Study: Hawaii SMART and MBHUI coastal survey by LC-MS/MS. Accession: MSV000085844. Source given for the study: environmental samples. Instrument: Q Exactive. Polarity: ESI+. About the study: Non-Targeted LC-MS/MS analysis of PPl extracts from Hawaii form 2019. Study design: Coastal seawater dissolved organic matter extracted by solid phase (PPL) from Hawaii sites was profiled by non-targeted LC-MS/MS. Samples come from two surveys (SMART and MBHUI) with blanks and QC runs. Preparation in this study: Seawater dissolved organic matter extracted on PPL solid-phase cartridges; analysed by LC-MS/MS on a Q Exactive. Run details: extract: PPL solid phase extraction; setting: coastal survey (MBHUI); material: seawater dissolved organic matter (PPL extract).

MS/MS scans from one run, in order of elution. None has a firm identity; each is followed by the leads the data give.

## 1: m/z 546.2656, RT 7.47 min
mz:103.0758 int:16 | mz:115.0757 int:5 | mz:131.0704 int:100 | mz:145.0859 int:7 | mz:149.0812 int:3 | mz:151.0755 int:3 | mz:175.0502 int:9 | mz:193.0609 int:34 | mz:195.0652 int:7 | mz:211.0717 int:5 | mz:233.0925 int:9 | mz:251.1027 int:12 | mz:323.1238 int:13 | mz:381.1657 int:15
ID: Low-mass fragments fit 145.0859 C7H13O3+, 131.0704 C6H11O3+, 103.0758 C5H11O2+. No formula scored well. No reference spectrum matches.

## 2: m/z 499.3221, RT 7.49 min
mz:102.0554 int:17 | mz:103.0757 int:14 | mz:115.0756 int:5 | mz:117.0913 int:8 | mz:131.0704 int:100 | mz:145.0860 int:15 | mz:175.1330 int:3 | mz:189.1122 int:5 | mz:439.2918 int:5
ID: Low-mass fragments fit 145.0860 C7H13O3+, 131.0704 C6H11O3+, 117.0913 C6H13O2+, 103.0757 C5H11O2+, 102.0554 C4H8NO2+. Ranked ion formulas (unconfirmed): C22H47N2O10+, score 0.19. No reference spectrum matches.

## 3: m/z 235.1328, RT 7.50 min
mz:91.0546 int:8 "C7H7+ (loss of C7H12O3)" | mz:105.0702 int:15 "C8H9+ (loss of C6H10O3)" | mz:119.0856 int:18 "C9H11+ (loss of C5H8O3)" | mz:129.0699 int:24 "C10H9+ (loss of C4H10O3)" | mz:131.0855 int:19 "C10H11+ (loss of C4H8O3)" | mz:133.0648 int:12 "C9H9O+ (loss of C5H10O2)" | mz:133.1011 int:20 "C10H13+ (loss of C4H6O3)" | mz:147.0803 int:17 "C10H11O+ (loss of C4H8O2)" | mz:147.1167 int:17 "C11H15+ (loss of C3H4O3)" | mz:157.0647 int:46 "C11H9O+ (loss of C3H10O2)" | mz:157.1008 int:10 "C12H13+ (loss of C2H6O3)" | mz:159.0804 int:15 "C11H11O+ (loss of C3H8O2)" | mz:161.0596 int:42 "C10H9O2+ (loss of C4H10O)" | mz:161.0959 int:19 "C11H13O+ (loss of C3H6O2)" | mz:161.1324 int:10 "C12H17+ (loss of C2H2O3)" | mz:175.0753 int:56 "C11H11O2+ (loss of C3H8O)" | mz:175.1115 int:30 "C12H15O+ (loss of C2H4O2)" | mz:175.1476 int:9 | mz:185.0596 int:36 | mz:189.0908 int:8 "C12H13O2+ (loss of C2H6O)" | mz:189.1272 int:13 "C13H17O+ (loss of CH2O2)" | mz:203.0701 int:100 | mz:203.1055 int:12 | mz:217.0856 int:21 | mz:217.1216 int:12 | mz:217.1577 int:8 | mz:221.0808 int:12 | mz:235.1315 int:28 "precursor"
ID: Ion formula C14H19O3+; adduct and structure open. Confidence 0.99.

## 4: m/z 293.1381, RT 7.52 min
mz:95.0859 int:23 "C7H11+ (loss of C9H10O5)" | mz:131.0856 int:26 "C10H11+ (loss of C6H10O5)" | mz:145.1010 int:36 "C11H13+ (loss of C5H8O5)" | mz:157.0647 int:60 "C11H9O+ (loss of C5H12O4)" | mz:159.0804 int:35 "C11H11O+ (loss of C5H10O4)" | mz:159.1167 int:31 "C12H15+ (loss of C4H6O5)" | mz:173.0960 int:57 "C12H13O+ (loss of C4H8O4)" | mz:173.1324 int:23 "C13H17+ (loss of C3H4O5)" | mz:187.1116 int:31 "C13H15O+ (loss of C3H6O4)" | mz:191.1066 int:30 "C12H15O2+ (loss of C4H6O3)" | mz:201.0546 int:100 | mz:201.0907 int:48 "C13H13O2+ (loss of C3H8O3)" | mz:201.1271 int:26 "C14H17O+ (loss of C2H4O4)" | mz:205.1221 int:27 "C13H17O2+ (loss of C3H4O3)" | mz:215.0707 int:32 "C13H11O3+ (loss of C3H10O2)" | mz:215.1065 int:45 "C14H15O2+ (loss of C2H6O3)" | mz:215.1424 int:32 | mz:219.1010 int:30 | mz:229.0494 int:66 | mz:233.0809 int:34 "C13H13O4+ (loss of C3H8O)" | mz:233.1168 int:67 | mz:233.1529 int:30 | mz:243.1014 int:23 "C15H15O3+ (loss of CH6O2)" | mz:261.0757 int:78 | mz:261.1121 int:52 "C15H17O4+ (loss of CH4O)" | mz:261.1483 int:27 | mz:275.1642 int:34 | mz:293.1378 int:41 "precursor"
ID: Ion formula C16H21O5+; adduct and structure open. Confidence 1.00.

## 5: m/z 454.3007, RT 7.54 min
mz:87.0446 int:3 | mz:97.0652 int:5 "C6H9O+" | mz:103.0757 int:15 "C5H11O2+" | mz:115.0756 int:18 "C6H11O2+" | mz:117.0912 int:4 | mz:131.0703 int:100 "C6H11O3+" | mz:145.0859 int:26 "C7H13O3+" | mz:146.0893 int:4 | mz:158.0811 int:3 | mz:189.1122 int:4 "C9H17O4+"
ID: Best ion formula, uncertain: C21H44NO9+. Confidence 0.66.

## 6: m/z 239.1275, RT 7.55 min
mz:91.0547 int:13 "C7H7+ (loss of C6H12O4)" | mz:93.0703 int:14 "C7H9+ (loss of C6H10O4)" | mz:95.0495 int:10 "C6H7O+ (loss of C7H12O3)" | mz:105.0338 int:100 "C7H5O+ (loss of C6H14O3)" | mz:105.0701 int:15 "C8H9+ (loss of C5H10O4)" | mz:107.0858 int:14 "C8H11+ (loss of C5H8O4)" | mz:109.0650 int:12 "C7H9O+ (loss of C6H10O3)" | mz:109.1014 int:10 "C8H13+ (loss of C5H6O4)" | mz:117.0548 int:21 "C5H9O3+ (loss of C8H10O)" | mz:119.0857 int:48 "C9H11+ (loss of C4H8O4)" | mz:123.0806 int:10 "C8H11O+ (loss of C5H8O3)" | mz:133.1012 int:41 "C10H13+ (loss of C3H6O4)" | mz:137.0961 int:14 "C9H13O+ (loss of C4H6O3)" | mz:147.0804 int:14 "C10H11O+ (loss of C3H8O3)" | mz:149.0597 int:49 "C9H9O2+ (loss of C4H10O2)" | mz:151.0753 int:15 "C9H11O2+ (loss of C4H8O2)" | mz:151.1117 int:14 "C10H15O+ (loss of C3H4O3)" | mz:161.0960 int:33 "C11H13O+ (loss of C2H6O3)" | mz:163.0752 int:39 "C10H11O2+ (loss of C3H8O2)" | mz:165.0910 int:22 "C10H13O2+ (loss of C3H6O2)" | mz:179.0705 int:18 "C10H11O3+ (loss of C3H8O)" | mz:179.1065 int:49 "C11H15O2+ (loss of C2H4O2)" | mz:189.0909 int:13 "C12H13O2+ (loss of CH6O2)" | mz:193.1221 int:15 "C12H17O2+ (loss of CH2O2)" | mz:197.1172 int:11 "C11H17O3+ (loss of C2H2O)" | mz:207.1015 int:32 "C12H15O3+ (loss of CH4O)" | mz:221.1168 int:14 | mz:239.1257 int:22 "precursor"
ID: Likely formula C13H18O4 ([M+H]+, ion C13H19O4+). Confidence 0.88.

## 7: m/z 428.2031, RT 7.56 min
mz:87.0446 int:12 "C4H7O2+" | mz:115.0756 int:4 "C6H11O2+" | mz:131.0703 int:10 "C6H11O3+" | mz:132.0738 int:4 | mz:145.0859 int:100 "C7H13O3+" | mz:146.0893 int:6 | mz:147.0908 int:3 | mz:149.0706 int:3 | mz:173.0708 int:4 | mz:191.0818 int:7 | mz:217.0607 int:28 | mz:231.0775 int:3 | mz:235.0712 int:30 | mz:249.0867 int:4 | mz:249.1231 int:10 | mz:275.1027 int:3
ID: Best ion formula, uncertain: C22H31NNaO6+. This ion alone may not settle the call. Confidence 0.56.

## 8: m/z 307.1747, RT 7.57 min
mz:85.0653 int:5 "C5H9O+" | mz:87.0446 int:33 "C4H7O2+" | mz:129.0910 int:6 "C7H13O2+ (loss of C7H14O5)" | mz:145.0859 int:100 "C7H13O3+ (loss of C7H14O4)" | mz:159.0804 int:4 | mz:159.1166 int:4 | mz:171.0802 int:5 | mz:173.0960 int:6 "C12H13O+ (loss of C2H14O6)" | mz:187.0753 int:5 | mz:187.1116 int:7 "C13H15O+ (loss of CH12O6)" | mz:189.0909 int:8 "C12H13O2+ (loss of C2H14O5)" | mz:197.0598 int:4 | mz:201.0909 int:4 | mz:201.1273 int:4 | mz:215.0703 int:12 | mz:215.1059 int:6 | mz:229.0856 int:7 | mz:229.1220 int:7 | mz:233.1164 int:4 | mz:243.0649 int:8 | mz:247.0962 int:6 | mz:247.1327 int:8 | mz:257.0804 int:6 | mz:257.1167 int:4 | mz:275.0910 int:13 | mz:275.1272 int:8 | mz:289.1430 int:4 | mz:289.1793 int:4
ID: Best ion formula, uncertain: C14H27O7+. Confidence 0.56.
